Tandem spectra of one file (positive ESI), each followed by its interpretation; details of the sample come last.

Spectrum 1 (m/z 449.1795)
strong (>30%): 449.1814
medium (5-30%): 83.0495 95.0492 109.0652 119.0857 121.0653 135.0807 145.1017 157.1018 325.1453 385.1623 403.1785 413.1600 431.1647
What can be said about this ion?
Best ion formula, uncertain: C23H29O9+. A better scan would help confirm this. Confidence 0.62. tR 6.2 min.
Annotated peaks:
  83.0495 = C5H7O+
  95.0492 = C6H7O+
  109.0652 = C7H9O+
  119.0857 = C9H11+
  121.0653 = C8H9O+
  135.0807 = C9H11O+
  145.1017 = C11H13+
  157.1018 = C12H13+
  413.1600 = C23H25O7+ (loss of 2 H2O)
  449.1814 = C23H29O9+ precursor

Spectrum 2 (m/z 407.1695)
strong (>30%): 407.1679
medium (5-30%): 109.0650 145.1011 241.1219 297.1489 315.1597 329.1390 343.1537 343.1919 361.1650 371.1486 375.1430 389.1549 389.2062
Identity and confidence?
C21H27O8+; most likely C21H26O8 as [M+H]+. No structure assigned. Confidence 0.85. tR 6.3 min.
Annotated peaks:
  109.0650 = C7H9O+
  145.1011 = C11H13+
  241.1219 = C16H17O2+
  297.1489 = C19H21O3+
  315.1597 = C19H23O4+ (loss of C2H4O4)
  329.1390 = C19H21O5+ (loss of C2H6O3)
  343.1537 = C20H23O5+ (loss of CH2O2 + H2O)
  361.1650 = C20H25O6+ (loss of CH2O2)
  371.1486 = C21H23O6+ (loss of 2 H2O)
  375.1430 = C20H23O7+ (loss of CH4O)
  407.1679 = C21H27O8+ precursor

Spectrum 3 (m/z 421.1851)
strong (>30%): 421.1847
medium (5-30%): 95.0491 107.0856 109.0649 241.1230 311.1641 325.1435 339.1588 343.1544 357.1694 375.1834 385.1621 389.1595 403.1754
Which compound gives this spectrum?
C22H29O8+; most likely C22H28O8 as [M+H]+. No structure assigned. Confidence 0.84. tR 6.3 min.
Annotated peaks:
  95.0491 = C6H7O+
  107.0856 = C8H11+
  109.0649 = C7H9O+
  241.1230 = C16H17O2+
  311.1641 = C20H23O3+
  325.1435 = C20H21O4+ (loss of C2H8O4)
  339.1588 = C21H23O4+ (loss of CH6O4)
  343.1544 = C20H23O5+ (loss of C2H6O3)
  357.1694 = C21H25O5+ (loss of CH2O2 + H2O)
  389.1595 = C21H25O7+ (loss of CH4O)
  403.1754 = C22H27O7+ (loss of H2O)
  421.1847 = C22H29O8+ precursor
Candidates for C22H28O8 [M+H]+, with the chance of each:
  CC1CC12C(=O)C1=C(C(=O)C2O)C2(C)CCCC(C)(CC(=O)O)C2C(O)C1OC=O 0.10
  none of these 0.90

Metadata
Source given for the study: environmental samples
MS platform: Q Exactive
Sample: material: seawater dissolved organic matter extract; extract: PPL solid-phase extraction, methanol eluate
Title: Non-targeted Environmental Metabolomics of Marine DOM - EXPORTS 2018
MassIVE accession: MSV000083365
